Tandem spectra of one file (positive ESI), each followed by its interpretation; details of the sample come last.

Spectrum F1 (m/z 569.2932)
229.1182:100[C10H17N2O4+] 399.1871:71[C17H27N4O7+ (loss of C8H14N2O2)] 171.0764:54[C7H11N2O3+] 286.1396:53[C12H20N3O5+] 569.2930:42[C25H41N6O9+ precursor] 86.0606:36[C4H8NO+] 155.0815:34[C7H11N2O2+] 189.0869:34[C7H13N2O4+] 127.0867:32[C6H11N2O+] 268.1291:15[C12H18N3O4+] 132.0656:15[C5H10NO3+] 143.0815:13[C6H11N2O2+] 456.2087:12[C19H30N5O8+ (loss of C6H11NO)] 86.0970:11[C5H12N+] 343.1611:10[C14H23N4O6+] 245.1131:7[C10H17N2O5+] 199.1441:6[C10H19N2O2+] 143.1179:5[C7H15N2O+]
What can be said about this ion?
Likely formula C25H40N6O9 ([M+H]+, ion C25H41N6O9+). Confidence 0.88. Observed at 1.7 min.
Possible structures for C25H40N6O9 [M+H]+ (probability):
CC(C)CC(NC(=O)CN)C(=O)N1CC(O)CC1C(=O)NCC(=O)N1CCCC1C(=O)N1CC(O)CC1C(=O)O (in silico): 8%
CCC(C)C(NC(=O)CN)C(=O)N1CC(O)CC1C(=O)NCC(=O)N1CCCC1C(=O)N1CC(O)CC1C(=O)O (in silico): 3%
none of these: 89%

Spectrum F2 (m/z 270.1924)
270.1923:100[C12H24N5O2+ precursor] 211.1441:84[C11H19N2O2+ (loss of CH5N3)] 183.1492:23[C10H19N2O+ (loss of C2H5N3O)] 253.1659:15[C12H21N4O2+ (loss of NH3)] 98.0605:5[C5H8NO+ (loss of C7H16N4O)] 210.1600:3 86.0969:3 182.1652:3 166.1226:2 84.0813:2 141.1023:2 225.1711:1 110.0716:1 228.1712:1 129.1024:1 155.0814:1 138.1279:1 112.0872:1
Which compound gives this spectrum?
[M+H]+ of C12H23N5O2; a weak lead is cyclo(L-Leu-Arg), CC(C)CC1NC(=O)C(CCCNC(=N)N)NC1=O or something close to it. Class: Carboxylic acids and derivatives. Confidence 0.51. Observed at 1.6 min.
Possible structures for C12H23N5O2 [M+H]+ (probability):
cyclo(L-Leu-Arg), CC(C)CC1NC(=O)C(CCCNC(=N)N)NC1=O: 36%
CCC(C)C1NC(=O)C(CCCNC(=N)N)NC1=O (in silico): 8%
none of these: 56%

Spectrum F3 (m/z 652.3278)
496.2403:100[C22H34N5O8+ (loss of C7H12N2O2)] 229.1183:77[C10H17N2O4+] 652.3328:31[C29H46N7O10+ precursor] 127.0868:21[C6H11N2O+] 155.0815:20[C7H11N2O2+] 399.1874:20[C17H27N4O7+] 171.0764:17[C7H11N2O3+] 268.1292:16 424.2191:12 132.0657:11[C5H10NO3+] 86.0606:11[C4H8NO+] 286.1397:9 521.2723:9 553.2616:8[C24H37N6O9+ (loss of C5H9NO)] 211.1078:7[C10H15N2O3+] 383.1927:5 142.0500:5[C6H8NO3+] 367.1974:5
What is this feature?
Likely formula C29H45N7O10 ([M+H]+, ion C29H46N7O10+). Confidence 0.77. Observed at 1.8 min.

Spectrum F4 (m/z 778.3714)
778.3731:100[C34H52N9O12+ precursor] 229.1184:70[C10H17N2O4+] 496.2404:52 127.0868:49[C6H11N2O+] 155.0816:45[C7H11N2O2+] 171.0764:27[C7H11N2O3+] 383.1926:24 268.1292:21 286.1396:21[C12H20N3O5+] 650.3140:18 86.0606:16[C4H8NO+] 550.2612:15 399.1868:15 208.1081:14[C10H14N3O2+] 553.2622:13 226.1188:13[C10H16N3O3+] 132.0657:11[C5H10NO3+] 153.1025:11[C8H13N2O+]
What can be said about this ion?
Likely formula C34H51N9O12 ([M+H]+, ion C34H52N9O12+). Confidence 0.73. Observed at 1.8 min.

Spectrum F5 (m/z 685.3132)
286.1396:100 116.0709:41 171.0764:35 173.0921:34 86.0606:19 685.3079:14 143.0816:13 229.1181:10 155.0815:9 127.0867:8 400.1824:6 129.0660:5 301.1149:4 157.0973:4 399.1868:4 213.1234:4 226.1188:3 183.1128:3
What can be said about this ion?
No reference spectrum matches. Ranked ion formulas (unconfirmed): C27H49N4O16+ (100% of fragment height). Fragments with one fitting formula: 173.0921 C7H13N2O3+, 171.0764 C7H11N2O3+, 143.0816 C6H11N2O2+, 116.0709 C5H10NO2+, 86.0606 C4H8NO+. Observed at 1.6 min.

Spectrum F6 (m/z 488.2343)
318.1295:100[C12H20N3O7+ (loss of C8H14N2O2)] 86.0606:62[C4H8NO+] 171.0764:39[C7H11N2O3+] 143.0815:24[C6H11N2O2+] 205.0819:16[C7H13N2O5+] 143.1179:10[C7H15N2O+] 148.0604:6[C5H10NO4+] 86.0969:5[C5H12N+] 300.1188:3 187.0713:3 170.0447:2 189.0870:2 130.0500:2 171.1113:2 102.0553:1 272.1234:1
Identity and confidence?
[M+H]+ of C20H33N5O9; a weak lead is CC(C)CC(NC(=O)CN)C(=O)N1CC(O)CC1C(=O)NCC(=O)NC(CCC(=O)O)C(=O)O or something close to it. Class: Carboxylic acids and derivatives. Confidence 0.52. Observed at 1.6 min.
Possible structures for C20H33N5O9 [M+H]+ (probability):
CC(C)CC(NC(=O)CN)C(=O)N1CC(O)CC1C(=O)NCC(=O)NC(CCC(=O)O)C(=O)O: 41%
CCC(C)C(NC(=O)CN)C(=O)N1CC(O)CC1C(=O)NCC(=O)NC(CCC(=O)O)C(=O)O (in silico): 4%
none of these: 55%

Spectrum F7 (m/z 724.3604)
383.1925:100 286.1396:59[C12H20N3O5+] 127.0867:35[C6H11N2O+] 155.0815:27[C7H11N2O2+] 440.2139:27 724.3629:23[C31H50N9O11+ precursor] 116.0709:21[C5H10NO2+] 171.0764:21[C7H11N2O3+] 173.0921:18[C7H13N2O3+] 101.0714:14[C4H9N2O+] 268.1292:14[C12H18N3O4+] 129.1024:13[C6H13N2O+] 86.0606:11[C4H8NO+] 229.1182:11[C10H17N2O4+] 266.1136:11 325.1507:10 84.0450:8[C4H6NO+] 568.2727:7
Which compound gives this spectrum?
Best ion formula, uncertain: C31H50N9O11+. Confidence 0.51. Observed at 2.3 min.

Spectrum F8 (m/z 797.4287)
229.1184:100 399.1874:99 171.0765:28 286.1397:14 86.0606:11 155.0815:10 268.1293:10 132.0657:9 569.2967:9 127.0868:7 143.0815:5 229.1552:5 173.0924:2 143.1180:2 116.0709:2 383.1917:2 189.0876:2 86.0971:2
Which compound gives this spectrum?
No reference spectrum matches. Formula: undetermined. Fragments with one fitting formula: 171.0765 C7H11N2O3+, 143.0815 C6H11N2O2+, 132.0657 C5H10NO3+, 127.0868 C6H11N2O+, 86.0606 C4H8NO+. Observed at 2.0 min.

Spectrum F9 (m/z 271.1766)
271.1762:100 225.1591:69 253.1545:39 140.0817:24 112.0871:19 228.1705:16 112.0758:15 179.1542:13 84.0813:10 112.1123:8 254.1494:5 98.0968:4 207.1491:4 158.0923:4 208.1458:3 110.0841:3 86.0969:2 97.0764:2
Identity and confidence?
The ion is C12H23N4O3+. Observed at 1.7 min.

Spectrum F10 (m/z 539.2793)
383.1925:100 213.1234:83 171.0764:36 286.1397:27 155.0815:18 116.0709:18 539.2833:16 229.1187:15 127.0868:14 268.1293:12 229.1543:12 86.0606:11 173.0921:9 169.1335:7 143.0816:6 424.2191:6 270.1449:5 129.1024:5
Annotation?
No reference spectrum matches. Ranked ion formulas (unconfirmed): C27H43N2O7S+ (97% of fragment height). Fragments with one fitting formula: 173.0921 C7H13N2O3+, 171.0764 C7H11N2O3+, 143.0816 C6H11N2O2+, 116.0709 C5H10NO2+, 86.0606 C4H8NO+. Observed at 2.0 min.

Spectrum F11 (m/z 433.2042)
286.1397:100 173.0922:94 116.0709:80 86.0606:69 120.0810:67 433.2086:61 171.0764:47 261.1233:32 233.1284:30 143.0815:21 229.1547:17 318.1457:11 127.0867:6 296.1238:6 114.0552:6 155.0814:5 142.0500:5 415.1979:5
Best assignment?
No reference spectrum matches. Formula: undetermined. Fragments with one fitting formula: 173.0922 C7H13N2O3+, 171.0764 C7H11N2O3+, 143.0815 C6H11N2O2+, 120.0810 C8H10N+, 116.0709 C5H10NO2+, 114.0552 C5H8NO2+, 86.0606 C4H8NO+. Often a marker: 120.0810 (phenylalanine immonium); isomers are possible. Observed at 2.2 min.

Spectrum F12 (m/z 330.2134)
217.1296:100[C8H17N4O3+ (loss of C6H11NO)] 330.2137:75[C14H28N5O4+ precursor] 183.1492:20[C10H19N2O+ (loss of C4H9N3O3)] 86.0970:18[C5H12N+] 115.0868:11[C5H11N2O+] 157.0972:9[C7H13N2O2+ (loss of C7H15N3O2)] 112.0873:9[C5H10N3+] 199.1203:9 211.1441:9[C11H19N2O2+ (loss of C3H9N3O2)] 132.1020:9[C6H14NO2+ (loss of C8H14N4O2)] 95.0608:7[C5H7N2+] 182.0925:7[C8H12N3O2+ (loss of C6H16N2O2)] 175.1192:7[C6H15N4O2+ (loss of C8H13NO2)] 158.0812:6[C7H12NO3+ (loss of C7H16N4O)] 200.1030:6[C8H14N3O3+ (loss of C6H14N2O)] 84.0813:5[C5H10N+] 116.0709:5[C5H10NO2+] 113.0712:4[C5H9N2O+]
What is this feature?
Best ion formula, uncertain: C14H28N5O4+. This scan alone may not settle the call. Confidence 0.72. Observed at 1.7 min.

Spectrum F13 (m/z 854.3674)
127.0868:100[C6H11N2O+] 854.3716:90[C36H56N9O13S+ precursor] 155.0816:55[C7H11N2O2+] 229.1184:48 790.3735:26 171.0764:25[C7H11N2O3+] 268.1293:21 250.1188:18 181.0972:17 245.0954:16 86.0606:16[C4H8NO+] 286.1399:15 505.2413:14 626.2602:14 408.1880:12 562.2628:11 238.1190:10 132.0657:10[C5H10NO3+]
Identity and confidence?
[M+H]+ of C36H55N9O13S; a weak lead is CSCCC(NC(=O)C1CC(O)CN1C(=O)CNC(=O)C1CCCN1C(=O)C1CC(O)CN1)C(=O)NCC(=O)N1CC(O)CC1C(=O)N1CCCC1C(=O)NCC(=O)O or something close to it. Confidence 0.51. Observed at 1.6 min.

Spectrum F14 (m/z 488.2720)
240.1342:100[C11H18N3O3+] 143.1179:70[C7H15N2O+] 339.2026:54 171.1128:43[C8H15N2O2+] 132.0656:32[C5H10NO3+] 311.2076:24 86.0970:24[C5H12N+] 159.1129:23[C7H15N2O2+] 258.1448:22[C11H20N3O4+] 294.1812:12[C15H24N3O3+ (loss of C6H14N2O5)] 357.2132:11[C16H29N4O5+ (loss of C5H9NO3)] 86.0606:10[C4H8NO+] 329.2184:9[C15H29N4O4+ (loss of C6H9NO4)] 141.1022:5[C7H13N2O+] 171.0769:5[C7H11N2O3+] 75.0559:5[C2H7N2O+] 293.1970:5 183.1129:5[C9H15N2O2+]
Best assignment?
Likely formula C21H37N5O8 ([M+H]+, ion C21H38N5O8+). Confidence 0.81. Observed at 2.2 min.

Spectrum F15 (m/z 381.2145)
207.1128:100[C11H15N2O2+ (loss of C7H14N2O3)] 381.2137:78[C18H29N4O5+ precursor] 179.1179:35[C10H15N2O+] 235.1076:19[C12H15N2O3+ (loss of C6H14N2O2)] 84.0813:13[C5H10N+] 110.0716:6[C5H8N3+] 137.0710:6[C7H9N2O+] 156.0768:5[C6H10N3O2+] 364.1871:3 157.0808:3 236.1394:3 111.0747:2 222.1062:2 86.0970:2 191.1177:2 250.1006:2 221.1035:2 141.0659:2
What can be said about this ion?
Likely formula C18H28N4O5 ([M+H]+, ion C18H29N4O5+). Class: Carboxylic acids and derivatives. Confidence 0.74. Observed at 1.6 min.

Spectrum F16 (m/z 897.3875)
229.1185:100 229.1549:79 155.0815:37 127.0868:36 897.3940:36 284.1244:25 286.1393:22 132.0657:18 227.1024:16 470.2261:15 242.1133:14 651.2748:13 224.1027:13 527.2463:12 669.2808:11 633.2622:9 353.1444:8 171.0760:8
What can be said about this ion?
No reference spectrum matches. Formula: undetermined. Fragments with one fitting formula: 171.0760 C7H11N2O3+, 132.0657 C5H10NO3+, 127.0868 C6H11N2O+. Observed at 2.0 min.

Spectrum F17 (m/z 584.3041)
286.1396:100[C12H20N3O5+] 189.0869:56[C7H13N2O4+] 155.0815:28[C7H11N2O2+] 414.1983:27[C17H28N5O7+ (loss of C8H14N2O2)] 127.0867:25[C6H11N2O+] 143.1179:19[C7H15N2O+] 300.1189:16 171.0764:15[C7H11N2O3+] 343.1611:15[C14H23N4O6+] 86.0606:12[C4H8NO+] 584.3039:11[C25H42N7O9+ precursor] 226.1185:10[C10H16N3O3+] 115.0869:9[C5H11N2O+] 229.1181:9[C10H17N2O4+] 86.0970:9[C5H12N+] 171.1127:8[C8H15N2O2+] 368.2291:8 283.1398:6
Annotation?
Best ion formula, uncertain: C25H42N7O9+. Confidence 0.70. Observed at 1.7 min.

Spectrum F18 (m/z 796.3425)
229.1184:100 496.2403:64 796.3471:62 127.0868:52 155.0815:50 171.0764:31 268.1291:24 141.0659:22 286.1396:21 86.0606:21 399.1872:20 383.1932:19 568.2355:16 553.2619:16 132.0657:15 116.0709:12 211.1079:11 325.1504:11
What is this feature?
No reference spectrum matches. Formula: undetermined. Fragments with one fitting formula: 171.0764 C7H11N2O3+, 141.0659 C6H9N2O2+, 132.0657 C5H10NO3+, 127.0868 C6H11N2O+, 116.0709 C5H10NO2+, 86.0606 C4H8NO+. Observed at 1.8 min.

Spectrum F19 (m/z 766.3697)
638.3146:100 766.3740:72[C33H52N9O12+ precursor] 371.1924:29 541.2618:29 173.0922:28[C7H13N2O3+] 171.0763:24[C7H11N2O3+] 86.0606:23[C4H8NO+] 116.0708:22[C5H10NO2+] 127.0867:21[C6H11N2O+] 155.0816:19[C7H11N2O2+] 268.1289:19[C12H18N3O4+] 171.1128:15[C8H15N2O2+] 651.3108:14 199.1078:14[C9H15N2O3+] 351.1661:13 256.1288:12[C11H18N3O4+] 181.0971:11[C9H13N2O2+] 238.1184:11[C11H16N3O3+]
Annotation?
Best ion formula, uncertain: C33H52N9O12+. Confidence 0.56. Observed at 2.2 min.

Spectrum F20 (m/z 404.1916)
404.1927:100[C19H26N5O5+ precursor] 202.0863:60[C12H12NO2+] 345.1445:15[C18H21N2O5+ (loss of CH5N3)] 175.1191:9[C6H15N4O2+] 158.0925:8[C6H12N3O2+] 136.0757:6[C8H10NO+] 245.1033:6[C12H13N4O2+ (loss of C7H13NO3)] 84.0450:4[C4H6NO+] 344.1607:4[C18H22N3O4+ (loss of CH4N2O)] 107.0495:4[C7H7O+] 230.0810:4[C13H12NO3+ (loss of C6H14N4O2)] 181.0972:3[C9H13N2O2+] 112.0873:3[C5H10N3+] 217.1085:3[C11H13N4O+ (loss of C8H13NO4)] 229.1550:3[C11H21N2O3+ (loss of C8H5N3O2)] 358.1874:3[C18H24N5O3+ (loss of CH2O2)] 387.1666:3[C19H23N4O5+ (loss of NH3)] 386.1796:2
Annotation?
Best ion formula, uncertain: C19H26N5O5+. This scan alone may not settle the call. Confidence 0.89. Observed at 2.0 min.

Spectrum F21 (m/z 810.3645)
810.3635:100[C34H52N9O14+ precursor] 229.1184:97[C10H17N2O4+] 127.0868:71[C6H11N2O+] 155.0816:60[C7H11N2O2+] 284.1241:33 286.1396:27[C12H20N3O5+] 132.0657:23[C5H10NO3+] 227.1026:16[C10H15N2O4+] 582.2521:15 224.1031:15[C10H14N3O3+] 564.2411:13 470.2245:12 242.1133:12[C10H16N3O4+] 527.2462:12 86.0606:12[C4H8NO+] 171.0764:10[C7H11N2O3+] 266.1138:10 187.0714:10[C7H11N2O4+]
What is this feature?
Best ion formula, uncertain: C34H52N9O14+. Confidence 0.56. Observed at 1.6 min.

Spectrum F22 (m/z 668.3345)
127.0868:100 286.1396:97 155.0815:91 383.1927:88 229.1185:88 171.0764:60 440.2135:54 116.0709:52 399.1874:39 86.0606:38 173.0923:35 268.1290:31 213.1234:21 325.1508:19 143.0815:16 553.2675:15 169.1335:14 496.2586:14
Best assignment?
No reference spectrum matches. Formula: undetermined. Fragments with one fitting formula: 173.0923 C7H13N2O3+, 171.0764 C7H11N2O3+, 143.0815 C6H11N2O2+, 127.0868 C6H11N2O+, 116.0709 C5H10NO2+, 86.0606 C4H8NO+. Observed at 2.3 min.

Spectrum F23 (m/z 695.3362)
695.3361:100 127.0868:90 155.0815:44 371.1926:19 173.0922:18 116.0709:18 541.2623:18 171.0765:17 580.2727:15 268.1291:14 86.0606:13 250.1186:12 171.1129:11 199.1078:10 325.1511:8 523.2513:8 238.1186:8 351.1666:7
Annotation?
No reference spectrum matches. Ranked ion formulas (unconfirmed): C29H51N4O15+ (100% of fragment height). Fragments with one fitting formula: 173.0922 C7H13N2O3+, 171.0765 C7H11N2O3+, 127.0868 C6H11N2O+, 116.0709 C5H10NO2+, 86.0606 C4H8NO+. Observed at 1.6 min.

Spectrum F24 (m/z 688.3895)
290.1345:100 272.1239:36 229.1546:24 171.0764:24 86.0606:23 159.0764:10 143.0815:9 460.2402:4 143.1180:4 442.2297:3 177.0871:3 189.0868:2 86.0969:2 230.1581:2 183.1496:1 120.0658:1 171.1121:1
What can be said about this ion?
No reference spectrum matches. Formula: undetermined. Fragments with one fitting formula: 171.0764 C7H11N2O3+, 159.0764 C6H11N2O3+, 143.0815 C6H11N2O2+, 86.0606 C4H8NO+. Observed at 1.9 min.

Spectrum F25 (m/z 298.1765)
167.1543:100[C10H19N2+ (loss of C4H5NO4)] 298.1761:80[C14H24N3O4+ precursor] 195.1492:68[C11H19N2O+ (loss of C3H5NO3)] 223.1440:57[C12H19N2O2+ (loss of C2H5NO2)] 86.0970:55[C5H12N+] 98.0968:53[C6H12N+] 136.0618:49 84.0814:34[C5H10N+] 201.1233:27[C9H17N2O3+ (loss of C5H7NO)] 100.0761:5[C5H10NO+ (loss of C9H14N2O3)] 211.1436:3 153.1022:2 252.2066:2 185.0919:2 181.0970:1 116.0708:1 197.1297:1 280.1659:1
What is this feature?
Best ion formula, uncertain: C14H24N3O4+. Confidence 0.51. Observed at 2.2 min.

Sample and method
Source: Alteromonas
Instrument: Q Exactive
Preparation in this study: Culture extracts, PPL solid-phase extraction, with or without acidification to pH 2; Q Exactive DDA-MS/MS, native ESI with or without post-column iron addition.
Sample metadata: medium: iron-supplemented medium; genotype: wild type; extract: PPL SPE, not acidified
Title: Altermonas Iron Limiting Media Metabolomic Profling
Keywords: Altermonas, Petrobactin, Siderophores, Metabolomics
